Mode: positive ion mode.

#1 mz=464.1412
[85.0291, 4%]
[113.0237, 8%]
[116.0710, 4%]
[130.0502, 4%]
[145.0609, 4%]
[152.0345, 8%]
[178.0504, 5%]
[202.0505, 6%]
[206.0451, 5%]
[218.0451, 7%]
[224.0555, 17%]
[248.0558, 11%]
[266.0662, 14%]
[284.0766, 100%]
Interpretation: By mass alone: 113.0237 C5H5O3+. Ranked ion formulas (unconfirmed): C18H26NO13+ (score 0.22, explains 90%). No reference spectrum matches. Retention time: 0.4 min.

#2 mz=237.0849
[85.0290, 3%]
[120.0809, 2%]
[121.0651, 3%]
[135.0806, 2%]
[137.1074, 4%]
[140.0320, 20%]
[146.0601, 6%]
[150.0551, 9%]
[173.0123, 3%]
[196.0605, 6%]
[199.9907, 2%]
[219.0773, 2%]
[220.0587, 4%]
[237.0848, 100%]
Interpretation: Mass differences fit NH3 to 220.0587. By mass alone: 137.1074 C8H13N2+, 85.0290 C4H5O2+. Ranked ion formulas (unconfirmed): C9H14N2NaO4+ (score 0.23, explains 72%). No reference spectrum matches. Retention time: 0.4 min.

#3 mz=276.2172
[81.0706, 10%] [C6H9+]
[100.0762, 6%] [C5H10NO+]
[101.0602, 8%] [C5H9O2+]
[118.0866, 6%] [C5H12NO2+]
[123.1172, 5%] [C9H15+]
[140.1434, 3%] [C9H18N+]
[141.1275, 8%] [C9H17O+]
[156.1019, 3%]
[158.1541, 5%] [C9H20NO+]
[174.1125, 12%] [C8H16NO3+]
[194.0812, 5%]
[240.1956, 8%] [C14H26NO2+ loss of 2 H2O]
[258.2067, 52%] [C14H28NO3+ loss of H2O]
[276.2171, 100%] [C14H30NO4+ (precursor)]
Interpretation: C14H30NO4+; most likely C14H29NO4 as [M+H]+. No structure assigned. A better scan would help confirm this. Estimated probability 0.79. Retention time: 0.4 min.

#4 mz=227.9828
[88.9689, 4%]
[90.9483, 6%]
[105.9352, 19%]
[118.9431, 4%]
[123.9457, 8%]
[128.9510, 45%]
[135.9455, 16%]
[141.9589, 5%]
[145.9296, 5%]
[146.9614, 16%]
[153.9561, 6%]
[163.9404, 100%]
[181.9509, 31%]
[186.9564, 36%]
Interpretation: Likely inorganic or metal-containing ion. Estimated probability 0.80. Retention time: 0.7 min.

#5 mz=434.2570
[81.0705, 12%] [C6H9+]
[93.0707, 6%] [C7H9+]
[95.0864, 8%] [C7H11+]
[109.1020, 7%] [C8H13+]
[121.1018, 9%]
[276.1270, 7%] [C12H22NO4S+]
[277.2157, 15%]
[295.2279, 11%] [C18H31O3+]
[316.1582, 13%] [C15H26NO4S+]
[352.2332, 9%]
[370.2421, 23%] [C20H36NO3S+ loss of CH2O2 + H2O]
[398.2377, 17%] [C21H36NO4S+ loss of 2 H2O]
[416.2467, 100%] [C21H38NO5S+ loss of H2O]
[434.2568, 21%] [C21H40NO6S+ (precursor)]
Interpretation: C21H40NO6S+; most likely C21H39NO6S as [M+H]+. No structure assigned. Estimated probability 0.88. Retention time: 4.4 min.

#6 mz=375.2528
[81.0706, 17%] [C6H9+]
[93.0704, 13%] [C7H9+]
[95.0862, 15%] [C7H11+]
[133.1013, 14%] [C10H13+]
[159.1167, 15%] [C12H15+]
[172.1329, 20%]
[212.1645, 15%]
[213.1277, 14%] [C15H17O+]
[303.2097, 13%]
[321.2211, 40%] [C23H29O+ loss of 3 H2O]
[329.2475, 13%] [C22H33O2+ loss of CH2O2]
[339.2320, 80%] [C23H31O2+ loss of 2 H2O]
[357.2418, 100%]
[375.2532, 35%] [C23H35O4+ (precursor)]
Interpretation: The ion is C23H35O4+. Estimated probability 1.00. Retention time: 4.4 min.
Ranked candidates: 0.16 CC(CC(=O)O)C1CCC2C3C(=O)CC4CC(=O)CCC4(C)C3CCC12C as [M+H]+ | 0.06 CC(CC(=O)O)C1CCC2C3C(=O)CC4CC(O)CCC4(C)C3CC(O)C12C as [M+H-H2O]+ | 0.78 none of these

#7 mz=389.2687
[85.0654, 17%] [C5H9O+]
[95.0861, 13%] [C7H11+]
[107.0860, 11%] [C8H11+]
[119.0858, 10%] [C9H11+]
[133.1015, 10%] [C10H13+]
[145.1014, 14%] [C11H13+]
[157.1013, 12%] [C12H13+]
[159.1170, 16%] [C12H15+]
[171.1170, 10%] [C13H15+]
[211.1482, 14%] [C16H19+]
[335.2373, 28%] [C24H31O+ loss of 3 H2O]
[353.2477, 71%] [C24H33O2+ loss of 2 H2O]
[371.2583, 100%] [C24H35O3+ loss of H2O]
[389.2690, 34%] [C24H37O4+ (precursor)]
Interpretation: The ion is C24H37O4+. Class: Steroids and steroid derivatives. A better scan would help confirm this. Estimated probability 0.98. Retention time: 4.7 min.

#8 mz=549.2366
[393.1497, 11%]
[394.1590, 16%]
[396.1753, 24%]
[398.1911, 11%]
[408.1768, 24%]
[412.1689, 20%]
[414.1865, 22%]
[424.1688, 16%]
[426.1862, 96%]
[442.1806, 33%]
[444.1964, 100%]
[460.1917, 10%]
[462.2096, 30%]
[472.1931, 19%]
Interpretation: Formula: undetermined. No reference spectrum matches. Retention time: 4.8 min.

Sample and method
Species: Mus musculus
Acquired on: Q Exactive
Study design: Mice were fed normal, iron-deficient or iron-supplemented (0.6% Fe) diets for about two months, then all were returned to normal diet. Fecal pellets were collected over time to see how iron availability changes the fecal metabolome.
Treatment: iron-supplemented diet (0.6% Fe)
Material: feces
Method: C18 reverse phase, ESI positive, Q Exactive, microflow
Extract: methanol-water (4:1)
Health: healthy
Time: day 12
Diet phase: returned to normal diet
Title: 09182020 Mouse diet study microflow
